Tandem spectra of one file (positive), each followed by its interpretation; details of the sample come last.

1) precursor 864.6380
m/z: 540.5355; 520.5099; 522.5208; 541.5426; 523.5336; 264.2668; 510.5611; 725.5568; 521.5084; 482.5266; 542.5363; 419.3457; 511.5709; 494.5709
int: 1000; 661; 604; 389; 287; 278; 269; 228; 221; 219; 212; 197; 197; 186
ion: C34H70NO3+; C34H66NO2+; C34H68NO2+; -; -; C18H34N+; C34H72NO+; -; -; C32H68NO+; -; -; -; -
C46H90NO13+; most likely C46H89NO13 as [M+H]+. No structure assigned. Elutes at 9.8 min.

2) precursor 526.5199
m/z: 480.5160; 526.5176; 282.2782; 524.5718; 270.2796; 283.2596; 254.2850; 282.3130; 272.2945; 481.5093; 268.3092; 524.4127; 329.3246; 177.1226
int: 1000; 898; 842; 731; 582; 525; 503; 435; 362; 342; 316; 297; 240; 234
Ion formula probably C33H68NO3+. Elutes at 9.7 min.

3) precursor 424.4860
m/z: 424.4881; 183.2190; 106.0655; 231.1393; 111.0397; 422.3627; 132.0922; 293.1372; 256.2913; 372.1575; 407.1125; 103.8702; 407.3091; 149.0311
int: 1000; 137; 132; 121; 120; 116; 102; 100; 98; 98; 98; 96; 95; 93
Ion formula probably C29H62N+. This scan alone may not settle the call. Elutes at 9.7 min.

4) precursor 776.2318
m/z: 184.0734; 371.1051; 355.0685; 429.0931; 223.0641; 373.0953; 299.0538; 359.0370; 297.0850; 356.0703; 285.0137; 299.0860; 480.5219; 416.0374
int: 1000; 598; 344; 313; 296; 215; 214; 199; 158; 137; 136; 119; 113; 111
Reads as siloxane background ion. This scan alone may not settle the call. Elutes at 9.8 min.

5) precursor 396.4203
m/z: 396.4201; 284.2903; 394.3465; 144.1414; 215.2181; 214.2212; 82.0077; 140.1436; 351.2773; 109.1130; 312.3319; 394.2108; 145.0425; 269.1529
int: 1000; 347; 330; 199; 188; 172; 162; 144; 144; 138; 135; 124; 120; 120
Ion formula probably C26H54NO+. This scan alone may not settle the call. Some main peaks are unassigned, so the spectrum may be mixed. Elutes at 10.1 min.

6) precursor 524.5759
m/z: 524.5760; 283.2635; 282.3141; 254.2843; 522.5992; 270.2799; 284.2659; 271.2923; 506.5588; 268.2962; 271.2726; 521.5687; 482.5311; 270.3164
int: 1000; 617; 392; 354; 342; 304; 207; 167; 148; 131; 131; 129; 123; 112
Ion formula probably C35H74NO+. Elutes at 10.1 min.

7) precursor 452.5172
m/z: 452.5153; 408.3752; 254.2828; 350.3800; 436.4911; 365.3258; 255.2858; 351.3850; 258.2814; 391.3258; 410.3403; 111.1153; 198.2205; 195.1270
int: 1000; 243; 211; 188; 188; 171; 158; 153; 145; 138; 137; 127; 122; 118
Ion formula probably C31H66N+. This scan alone may not settle the call. Some main peaks are unassigned, so the spectrum may be mixed. Elutes at 10.2 min.

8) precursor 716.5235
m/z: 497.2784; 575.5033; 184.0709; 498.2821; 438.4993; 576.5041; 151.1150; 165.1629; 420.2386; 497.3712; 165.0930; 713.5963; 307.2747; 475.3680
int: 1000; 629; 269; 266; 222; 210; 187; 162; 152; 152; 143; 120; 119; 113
Composition C39H75NO8P+; not identified further. Elutes at 10.2 min.

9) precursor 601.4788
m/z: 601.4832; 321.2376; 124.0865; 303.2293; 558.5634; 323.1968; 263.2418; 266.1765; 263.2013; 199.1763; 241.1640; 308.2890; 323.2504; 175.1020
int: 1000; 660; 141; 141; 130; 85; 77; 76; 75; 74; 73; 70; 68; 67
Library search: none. Formula: undetermined. Elutes at 9.7 min.

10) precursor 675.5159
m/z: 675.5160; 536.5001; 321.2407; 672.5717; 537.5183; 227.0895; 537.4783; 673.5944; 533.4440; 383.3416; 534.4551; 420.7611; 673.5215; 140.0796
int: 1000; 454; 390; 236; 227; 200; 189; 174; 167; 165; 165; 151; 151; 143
Ion formula probably C39H72NaO7+. Another ion of the same compound would help confirm this. Elutes at 9.6 min.

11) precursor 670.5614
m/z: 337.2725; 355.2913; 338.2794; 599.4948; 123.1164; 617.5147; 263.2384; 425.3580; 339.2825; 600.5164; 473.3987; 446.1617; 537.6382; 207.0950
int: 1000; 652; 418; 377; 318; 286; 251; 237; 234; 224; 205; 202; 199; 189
Ion formula probably C39H76NO7+. Elutes at 9.7 min.

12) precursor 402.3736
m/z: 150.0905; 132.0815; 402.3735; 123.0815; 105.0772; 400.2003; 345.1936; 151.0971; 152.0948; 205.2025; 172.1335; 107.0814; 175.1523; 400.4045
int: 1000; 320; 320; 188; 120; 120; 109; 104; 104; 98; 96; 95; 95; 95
ion: C9H12NO+; C9H10N+; precursor; -; -; -; -; -; -; -; -; -; -; -
Ion formula probably C27H48NO+. Elutes at 9.8 min.

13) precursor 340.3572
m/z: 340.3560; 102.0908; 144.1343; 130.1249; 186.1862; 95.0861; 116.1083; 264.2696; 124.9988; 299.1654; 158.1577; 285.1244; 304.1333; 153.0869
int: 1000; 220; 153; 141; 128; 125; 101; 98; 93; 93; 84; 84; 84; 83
Ion formula probably C22H46NO+. Elutes at 9.9 min.

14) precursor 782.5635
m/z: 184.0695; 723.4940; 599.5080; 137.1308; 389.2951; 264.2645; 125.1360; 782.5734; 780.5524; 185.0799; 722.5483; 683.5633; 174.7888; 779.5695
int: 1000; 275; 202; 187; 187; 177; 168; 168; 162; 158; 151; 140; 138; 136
Ion formula probably C44H81NO8P+. This scan alone may not settle the call. Elutes at 10.0 min.

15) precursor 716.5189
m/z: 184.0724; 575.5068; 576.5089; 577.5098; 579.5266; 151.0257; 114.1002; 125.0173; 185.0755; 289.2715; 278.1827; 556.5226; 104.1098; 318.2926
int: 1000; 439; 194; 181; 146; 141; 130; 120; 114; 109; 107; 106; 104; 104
ion: C5H15NO4P+; -; -; -; -; C7H5NO3+•; -; -; -; C17H37O3+; -; -; -; -
Ion formula probably C39H75NO8P+. Elutes at 9.5 min.

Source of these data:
Source given for the study: Pseudomonas aeruginosa group
Acquired on: maXis
Sample: setting: pH 5.5; health: cystic fibrosis; material: sputum culture in artificial CF medium
Dataset: WinCF pH Experiments
